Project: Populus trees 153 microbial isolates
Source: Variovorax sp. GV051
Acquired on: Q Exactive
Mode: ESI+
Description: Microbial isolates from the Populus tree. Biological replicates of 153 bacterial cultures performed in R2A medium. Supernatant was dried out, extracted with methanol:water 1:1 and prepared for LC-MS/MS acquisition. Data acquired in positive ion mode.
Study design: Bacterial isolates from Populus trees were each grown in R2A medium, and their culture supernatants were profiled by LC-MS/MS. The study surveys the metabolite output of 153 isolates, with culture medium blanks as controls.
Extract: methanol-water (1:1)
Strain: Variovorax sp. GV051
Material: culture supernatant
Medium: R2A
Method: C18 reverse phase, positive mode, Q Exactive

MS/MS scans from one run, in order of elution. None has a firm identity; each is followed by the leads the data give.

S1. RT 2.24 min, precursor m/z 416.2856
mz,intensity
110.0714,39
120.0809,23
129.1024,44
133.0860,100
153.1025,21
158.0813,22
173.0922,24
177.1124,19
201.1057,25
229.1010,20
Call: Best ion formula, uncertain: C18H42NO9+. A better scan would help confirm this.

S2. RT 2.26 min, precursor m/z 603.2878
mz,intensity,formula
112.0758,9,C6H10NO+
198.1126,11,C10H16NO3+
211.1444,10,C11H19N2O2+
214.1075,7,C10H16NO4+
232.1182,11,C10H18NO5+
239.1393,6,C12H19N2O3+
245.1134,100,C10H17N2O5+
246.1171,6,
295.1654,22,C15H23N2O4+
323.1603,12,C16H23N2O5+
Call: Best ion formula, uncertain: C26H43N4O12+.

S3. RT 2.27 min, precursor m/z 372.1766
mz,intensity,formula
129.0659,7,C5H9N2O2+
129.1023,6,
130.0500,8,C5H8NO3+
132.1020,100,C6H14NO2+
167.0817,10,C8H11N2O2+
195.0765,33,C9H11N2O3+
197.1285,8,C10H17N2O2+
213.0871,21,C9H13N2O4+
241.0821,23,C10H13N2O5+
243.1341,12,C11H19N2O4+
Call: Ion C16H26N3O7+, likely [M+H]+ of C16H25N3O7; structure open.
Structure candidates, most likely first: Glu-Glu-Ile, CCC(C)C(NC(=O)C(CCC(=O)O)NC(=O)C(N)CCC(=O)O)C(=O)O as [M+H-H2O]+, p=5% | Glu-Glu-Leu, CC(C)CC(NC(=O)C(CCC(=O)O)NC(=O)C(N)CCC(=O)O)C(=O)O as [M+H-H2O]+, p=4% | CCC(C)C(NC(=O)C(CCC(=O)O)NC(=O)C1CCC(=O)N1)C(=O)O as [M+H]+ (in silico), p=4% | something else, p=87%

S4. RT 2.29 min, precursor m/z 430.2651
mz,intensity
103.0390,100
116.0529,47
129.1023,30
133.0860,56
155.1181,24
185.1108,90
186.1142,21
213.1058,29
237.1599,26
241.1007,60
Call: Ion C18H40NO10+, likely [M+NH4]+ of C18H36O10; structure open.

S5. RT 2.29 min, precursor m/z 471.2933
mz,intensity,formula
112.1121,18,C7H14N+
127.0866,14,C6H11N2O+
155.0816,21,C7H11N2O2+
158.0926,14,
175.1190,87,
225.1963,47,C13H25N2O+
253.1911,17,C14H25N2O2+
254.1501,24,
427.3030,100,C19H43N2O8+ (loss of CO2)
428.3061,17,
Call: Best ion formula, uncertain: C20H43N2O10+. Another ion of the same compound would help confirm this.

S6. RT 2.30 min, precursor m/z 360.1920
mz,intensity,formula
116.0707,9,C5H10NO2+
120.0809,10,
153.1023,15,C8H13N2O+
185.1650,9,C10H21N2O+
201.1057,13,
201.1233,9,C9H17N2O3+
217.1338,63,C13H17N2O+
245.1287,15,C14H17N2O2+
263.1393,100,C14H19N2O3+ (loss of C5H7NO)
360.1922,27,C19H26N3O4+ precursor
Call: Tentatively Pro-Pro-Phe, O=C(O)C(Cc1ccccc1)NC(=O)C1CCCN1C(=O)C1CCCN1 or a related isomer (C19H25N3O4, [M+H]+). Class: Polypeptides.
Structure candidates for C19H25N3O4 [M+H]+, most likely first: Pro-Pro-Phe, O=C(O)C(Cc1ccccc1)NC(=O)C1CCCN1C(=O)C1CCCN1, p=53% | Pro-Phe-Pro, O=C(NC(Cc1ccccc1)C(=O)N1CCCC1C(=O)O)C1CCCN1, p=7% | Phe-Pro-Pro, NC(Cc1ccccc1)C(=O)N1CCCC1C(=O)N1CCCC1C(=O)O, p=3% | something else, p=37%

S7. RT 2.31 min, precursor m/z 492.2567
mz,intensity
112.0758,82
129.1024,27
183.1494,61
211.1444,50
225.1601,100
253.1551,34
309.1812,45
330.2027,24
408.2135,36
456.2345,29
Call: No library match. No confident formula. Mass differences fit 2 H2O to 456.2345, C6H10O5 to 330.2027. Fragments with one fitting formula: 112.0758 C6H10NO+.

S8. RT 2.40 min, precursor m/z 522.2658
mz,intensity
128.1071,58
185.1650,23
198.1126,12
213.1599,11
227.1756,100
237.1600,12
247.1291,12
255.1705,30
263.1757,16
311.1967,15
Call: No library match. Tentative formulas, best first: C22H40N3O11+ (score 0.27, explains 93%). Fragments with one fitting formula: 128.1071 C7H14NO+.

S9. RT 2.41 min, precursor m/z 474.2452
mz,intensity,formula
112.0758,74,C6H10NO+
116.0707,37,C5H10NO2+
169.1337,59,C9H17N2O+
197.1286,87,C10H17N2O2+
211.1443,100,C11H19N2O2+
232.1182,35,C10H18NO5+
239.1392,63,C12H19N2O3+
295.1655,89,C15H23N2O4+
323.1603,64,C16H23N2O5+
438.2237,25,C21H32N3O7+ (loss of 2 H2O)
Call: Ion C21H36N3O9+, likely [M+H]+ of C21H35N3O9; structure open.

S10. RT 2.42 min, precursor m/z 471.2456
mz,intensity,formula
102.0550,8,C4H8NO2+
129.1023,8,
130.0500,25,C5H8NO3+
148.0605,100,C5H10NO4+
197.1286,16,C10H17N2O2+
212.0919,16,C10H14NO4+
225.1236,8,C11H17N2O3+
229.1549,9,C11H21N2O3+
247.1290,49,C10H19N2O5+
357.2499,10,C17H33N4O4+
Call: Ion C21H35N4O8+, likely [M+H]+ of C21H34N4O8; structure open.

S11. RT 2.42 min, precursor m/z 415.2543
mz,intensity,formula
110.0714,16,C5H8N3+
116.0707,18,C5H10NO2+
120.0809,21,
129.1024,43,
133.0860,100,C6H13O3+
173.1286,17,C8H17N2O2+
177.1124,12,C8H17O4+
201.1233,16,C9H17N2O3+
204.1245,22,
287.1716,38,C12H23N4O4+
Call: Ion C19H35N4O6+, likely [M+H]+ of C19H34N4O6; structure open. A better scan would help confirm this.

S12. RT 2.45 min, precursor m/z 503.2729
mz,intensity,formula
129.1023,6,
132.1020,14,C6H14NO2+
197.1286,37,C10H17N2O2+
215.1393,37,C10H19N2O3+
225.1236,7,C11H17N2O3+
241.0820,5,C10H13N2O5+
243.1342,100,C11H19N2O4+
244.1379,7,
420.2496,14,
468.2706,5,
Call: Tentatively CC(C)CC(N)C(=O)NC(CCC(=O)O)C(=O)NC(CCC(=O)O)C(=O)NC(CC(C)C)C(=O)O or a related isomer (C22H38N4O9, [M+H]+). Class: Polypeptides.
Structure candidates for C22H38N4O9 [M+H]+, most likely first: CC(C)CC(N)C(=O)NC(CCC(=O)O)C(=O)NC(CCC(=O)O)C(=O)NC(CC(C)C)C(=O)O, p=15% | something else, p=85%

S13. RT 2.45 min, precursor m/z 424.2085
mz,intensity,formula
116.0707,7,C5H10NO2+
136.0758,100,C8H10NO+
197.1286,9,C10H17N2O2+
202.0863,44,C12H12NO2+
213.1235,26,C10H17N2O3+
220.0971,7,C12H14NO3+
243.1342,21,C11H19N2O4+
265.1185,99,C13H17N2O4+
266.1220,8,
293.1133,22,C14H17N2O5+
Call: Tentatively Tyr-Leu-Glu, CC(C)CC(NC(=O)C(N)Cc1ccc(O)cc1)C(=O)NC(CCC(=O)O)C(=O)O or a related isomer (C20H29N3O7, [M+H]+).

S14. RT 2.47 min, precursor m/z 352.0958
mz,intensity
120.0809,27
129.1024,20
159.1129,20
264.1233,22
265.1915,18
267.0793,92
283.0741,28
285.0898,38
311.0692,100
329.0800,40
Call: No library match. No confident formula.

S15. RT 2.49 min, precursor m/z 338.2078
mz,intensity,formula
120.0808,1,
128.0707,9,C6H10NO2+
167.1544,100,C10H19N2+
168.1577,6,
195.1493,61,C11H19N2O+
196.1528,4,
223.1443,50,C12H19N2O2+
224.1478,4,
241.1548,5,C12H21N2O3+ (loss of C5H7NO)
338.2073,1,C17H28N3O4+ precursor
Call: Ion C17H28N3O4+, likely [M+H]+ of C17H27N3O4; structure open. Class: Carboxylic acids and derivatives.
